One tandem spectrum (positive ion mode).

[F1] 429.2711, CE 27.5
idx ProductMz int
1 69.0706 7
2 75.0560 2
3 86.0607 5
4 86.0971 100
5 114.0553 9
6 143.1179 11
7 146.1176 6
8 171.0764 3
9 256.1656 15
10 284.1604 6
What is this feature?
Ion formula probably C20H37N4O6+.
Annotated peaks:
  m/z 284.1604 C13H22N3O4+ loss of C7H15NO2
  m/z 256.1656 C12H22N3O3+ loss of C8H15NO3
  m/z 146.1176 C7H16NO2+
  m/z 143.1179 C7H15N2O+
  m/z 114.0553 C5H8NO2+
  m/z 86.0971 C5H12N+
  m/z 86.0607 C4H8NO+
  m/z 69.0706 C5H9+
